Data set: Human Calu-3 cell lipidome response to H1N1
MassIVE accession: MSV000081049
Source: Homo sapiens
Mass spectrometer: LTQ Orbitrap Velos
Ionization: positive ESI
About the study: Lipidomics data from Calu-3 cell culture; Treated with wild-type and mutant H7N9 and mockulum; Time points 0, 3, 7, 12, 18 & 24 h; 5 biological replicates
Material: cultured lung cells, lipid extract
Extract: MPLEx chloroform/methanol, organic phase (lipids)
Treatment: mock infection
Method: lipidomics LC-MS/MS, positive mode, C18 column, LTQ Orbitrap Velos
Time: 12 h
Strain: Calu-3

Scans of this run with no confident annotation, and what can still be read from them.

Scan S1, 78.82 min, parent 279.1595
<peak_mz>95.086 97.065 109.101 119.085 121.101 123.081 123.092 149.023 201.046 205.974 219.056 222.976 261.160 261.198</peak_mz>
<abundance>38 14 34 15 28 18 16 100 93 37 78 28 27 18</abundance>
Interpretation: C16H23O4+; most likely C16H22O4 as [M+H]+. No structure assigned.

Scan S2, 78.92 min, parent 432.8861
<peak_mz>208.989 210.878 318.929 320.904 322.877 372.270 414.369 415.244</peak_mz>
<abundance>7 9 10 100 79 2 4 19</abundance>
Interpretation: Reads as inorganic or metal-containing ion. This scan alone may not settle the call. Confidence 0.78.

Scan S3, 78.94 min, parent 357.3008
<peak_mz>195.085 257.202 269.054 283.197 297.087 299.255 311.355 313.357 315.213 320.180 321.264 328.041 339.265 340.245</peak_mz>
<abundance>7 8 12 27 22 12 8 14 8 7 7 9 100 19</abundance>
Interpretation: Best ion formula, uncertain: C21H41O4+. This scan alone may not settle the call. Some main peaks are unassigned, so the spectrum may be mixed.

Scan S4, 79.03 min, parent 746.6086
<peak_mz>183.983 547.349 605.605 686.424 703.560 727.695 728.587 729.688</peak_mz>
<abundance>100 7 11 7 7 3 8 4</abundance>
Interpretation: Best ion formula, uncertain: C42H85NO7P+. This scan alone may not settle the call. Some main peaks are unassigned, so the spectrum may be mixed.

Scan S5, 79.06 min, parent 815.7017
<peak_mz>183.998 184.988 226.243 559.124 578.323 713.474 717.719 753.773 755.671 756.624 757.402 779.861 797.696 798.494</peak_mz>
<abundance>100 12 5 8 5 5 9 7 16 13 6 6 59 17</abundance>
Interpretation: Best ion formula, uncertain: C47H96N2O6P+. This scan alone may not settle the call.

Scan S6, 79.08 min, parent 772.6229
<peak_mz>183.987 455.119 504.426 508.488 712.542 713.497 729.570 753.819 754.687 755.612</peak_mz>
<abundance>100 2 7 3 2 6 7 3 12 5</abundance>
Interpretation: Best ion formula, uncertain: C44H87NO7P+.

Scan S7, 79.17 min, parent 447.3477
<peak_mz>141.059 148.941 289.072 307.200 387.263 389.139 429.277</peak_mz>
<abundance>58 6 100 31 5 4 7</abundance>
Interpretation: Best ion formula, uncertain: C28H47O4+. This scan alone may not settle the call. Some main peaks are unassigned, so the spectrum may be mixed.

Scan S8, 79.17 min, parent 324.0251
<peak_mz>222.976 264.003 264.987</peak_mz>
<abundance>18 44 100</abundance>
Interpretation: Reads as inorganic or metal-containing ion. This scan alone may not settle the call. Confidence 0.78.

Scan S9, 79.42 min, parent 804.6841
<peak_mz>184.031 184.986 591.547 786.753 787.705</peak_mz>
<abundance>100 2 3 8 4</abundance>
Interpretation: Best ion formula, uncertain: C46H95NO7P+. This scan alone may not settle the call.

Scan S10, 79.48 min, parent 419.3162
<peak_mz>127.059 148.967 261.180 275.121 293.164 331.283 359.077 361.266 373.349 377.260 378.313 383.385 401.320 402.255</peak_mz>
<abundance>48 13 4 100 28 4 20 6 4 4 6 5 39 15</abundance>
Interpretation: Best ion formula, uncertain: C26H43O4+. This scan alone may not settle the call. Some main peaks are unassigned, so the spectrum may be mixed.

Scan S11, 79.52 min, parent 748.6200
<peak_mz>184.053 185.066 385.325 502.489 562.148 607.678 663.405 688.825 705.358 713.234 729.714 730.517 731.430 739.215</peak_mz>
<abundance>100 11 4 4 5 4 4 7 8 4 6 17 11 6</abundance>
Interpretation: Likely the lipid PC O-34:0 (C42H86NO7P, [M+H]+). Confidence 0.74.

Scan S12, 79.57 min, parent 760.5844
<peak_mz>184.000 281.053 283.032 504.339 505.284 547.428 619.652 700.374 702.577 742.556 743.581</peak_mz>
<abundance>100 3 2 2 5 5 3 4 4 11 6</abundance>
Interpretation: Tentatively the lipid PC 34:1 (C42H82NO8P, [M+H]+). This scan alone may not settle the call. Confidence 0.53.
Fragment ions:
m/z 184.000 C3H7NO6P+

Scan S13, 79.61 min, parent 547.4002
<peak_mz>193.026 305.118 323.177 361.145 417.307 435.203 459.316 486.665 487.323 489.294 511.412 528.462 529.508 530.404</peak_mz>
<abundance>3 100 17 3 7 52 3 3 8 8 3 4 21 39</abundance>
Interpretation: The ion is C33H55O6+. This scan alone may not settle the call. Some main peaks are unassigned, so the spectrum may be mixed.

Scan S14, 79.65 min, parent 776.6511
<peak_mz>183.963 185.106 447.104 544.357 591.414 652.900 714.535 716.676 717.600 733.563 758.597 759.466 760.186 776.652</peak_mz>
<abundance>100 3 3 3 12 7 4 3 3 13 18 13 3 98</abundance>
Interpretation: Best ion formula, uncertain: C44H91NO7P+. This scan alone may not settle the call.

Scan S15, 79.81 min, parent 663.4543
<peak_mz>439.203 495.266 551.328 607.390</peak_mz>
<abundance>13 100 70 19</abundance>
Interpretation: Likely Tris(2,4-di-tert-butylphenyl)phosphate, CC(C)(C)c1ccc(OP(=O)(Oc2ccc(C(C)(C)C)cc2C(C)(C)C)Oc2ccc(C(C)(C)C)cc2C(C)(C)C)c(C(C)(C)C)c1 (C42H63O4P, [M+H]+). Confidence 0.80.
Structure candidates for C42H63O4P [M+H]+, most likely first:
80% Tris(2,4-di-tert-butylphenyl)phosphate, CC(C)(C)c1ccc(OP(=O)(Oc2ccc(C(C)(C)C)cc2C(C)(C)C)Oc2ccc(C(C)(C)C)cc2C(C)(C)C)c(C(C)(C)C)c1
4% tris(3,5-ditert-butylphenyl) phosphate, CC(C)(C)c1cc(OP(=O)(Oc2cc(C(C)(C)C)cc(C(C)(C)C)c2)Oc2cc(C(C)(C)C)cc(C(C)(C)C)c2)cc(C(C)(C)C)c1
16% other
Fragment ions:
m/z 439.203 C26H32O4P+
m/z 495.266 C30H40O4P+ (C12H24 lost)
m/z 551.328 C34H48O4P+ (C8H16 lost)
m/z 607.390 C38H56O4P+ (C4H8 lost)

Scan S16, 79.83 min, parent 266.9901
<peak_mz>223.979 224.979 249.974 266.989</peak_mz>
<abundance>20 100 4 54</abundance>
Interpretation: Reads as inorganic or metal-containing ion. Confidence 0.80.

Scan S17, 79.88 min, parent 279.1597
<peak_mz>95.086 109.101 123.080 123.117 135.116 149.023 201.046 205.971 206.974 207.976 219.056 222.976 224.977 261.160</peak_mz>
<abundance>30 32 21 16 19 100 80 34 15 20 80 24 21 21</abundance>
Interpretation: C16H23O4+; most likely C16H22O4 as [M+H]+. No structure assigned.

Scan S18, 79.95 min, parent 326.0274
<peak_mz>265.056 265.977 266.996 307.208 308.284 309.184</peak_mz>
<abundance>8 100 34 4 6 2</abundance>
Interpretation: Reads as inorganic or metal-containing ion. This scan alone may not settle the call. Confidence 0.78.

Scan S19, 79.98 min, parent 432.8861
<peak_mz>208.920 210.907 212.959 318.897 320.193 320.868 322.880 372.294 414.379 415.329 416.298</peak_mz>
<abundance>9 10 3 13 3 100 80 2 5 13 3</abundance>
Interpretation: Reads as inorganic or metal-containing ion. This scan alone may not settle the call. Confidence 0.78.

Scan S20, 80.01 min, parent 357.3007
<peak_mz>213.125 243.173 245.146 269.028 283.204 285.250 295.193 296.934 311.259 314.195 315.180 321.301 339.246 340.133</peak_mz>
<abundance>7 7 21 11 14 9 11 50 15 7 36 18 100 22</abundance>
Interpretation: Best ion formula, uncertain: C21H41O4+. This scan alone may not settle the call. Some main peaks are unassigned, so the spectrum may be mixed.

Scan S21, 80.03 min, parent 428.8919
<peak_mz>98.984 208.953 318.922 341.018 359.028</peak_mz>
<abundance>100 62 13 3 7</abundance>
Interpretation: Likely Tris(1,3-dichloro-2-propyl) phosphate, O=P(OC(CCl)CCl)(OC(CCl)CCl)OC(CCl)CCl or a close isomer (C9H15Cl6O4P, [M+H]+). Confidence 0.77.
Structure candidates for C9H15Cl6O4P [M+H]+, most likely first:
40% Tris(1,3-dichloro-2-propyl) phosphate, O=P(OC(CCl)CCl)(OC(CCl)CCl)OC(CCl)CCl
60% other
Fragment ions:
m/z 208.953 C3H8Cl2O4P+

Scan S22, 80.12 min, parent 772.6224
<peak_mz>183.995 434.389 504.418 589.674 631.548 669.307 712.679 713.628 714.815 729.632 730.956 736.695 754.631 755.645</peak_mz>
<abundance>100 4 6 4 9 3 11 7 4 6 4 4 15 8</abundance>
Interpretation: Best ion formula, uncertain: C44H87NO7P+.

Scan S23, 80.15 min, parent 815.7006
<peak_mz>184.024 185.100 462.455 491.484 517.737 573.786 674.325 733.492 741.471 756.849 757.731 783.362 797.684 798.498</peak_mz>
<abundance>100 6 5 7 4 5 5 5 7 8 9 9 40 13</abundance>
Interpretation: Best ion formula, uncertain: C47H96N2O6P+.

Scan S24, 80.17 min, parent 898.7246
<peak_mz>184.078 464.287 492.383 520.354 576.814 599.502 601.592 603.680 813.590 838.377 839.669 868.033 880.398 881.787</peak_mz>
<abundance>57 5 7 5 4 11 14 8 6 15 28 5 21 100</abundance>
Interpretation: Best ion formula, uncertain: C52H101NO8P+.

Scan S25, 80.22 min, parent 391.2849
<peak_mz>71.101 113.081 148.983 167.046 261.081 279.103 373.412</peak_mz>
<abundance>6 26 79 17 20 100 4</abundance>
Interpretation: Best ion formula, uncertain: C24H39O4+. This scan alone may not settle the call. Some main peaks are unassigned, so the spectrum may be mixed.

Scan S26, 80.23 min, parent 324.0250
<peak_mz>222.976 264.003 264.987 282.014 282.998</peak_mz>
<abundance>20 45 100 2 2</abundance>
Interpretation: Reads as inorganic or metal-containing ion. This scan alone may not settle the call. Confidence 0.78.

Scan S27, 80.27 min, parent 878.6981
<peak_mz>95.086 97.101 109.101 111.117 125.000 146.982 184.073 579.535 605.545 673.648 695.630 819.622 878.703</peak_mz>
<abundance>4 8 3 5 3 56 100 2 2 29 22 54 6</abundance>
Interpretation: Precursor loses C3H9N to 819.622. Small ions: 111.117 C8H15+, 97.101 C7H13+.

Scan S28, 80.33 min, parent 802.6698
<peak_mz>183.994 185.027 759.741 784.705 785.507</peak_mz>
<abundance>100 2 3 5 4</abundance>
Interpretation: Best ion formula, uncertain: C46H93NO7P+. This scan alone may not settle the call.

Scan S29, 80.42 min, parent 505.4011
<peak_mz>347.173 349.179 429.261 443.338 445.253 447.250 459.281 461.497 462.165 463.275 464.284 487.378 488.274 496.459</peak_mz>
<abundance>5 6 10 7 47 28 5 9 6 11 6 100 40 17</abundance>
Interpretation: Best ion formula, uncertain: C30H53N2O4+. This scan alone may not settle the call. Some main peaks are unassigned, so the spectrum may be mixed.
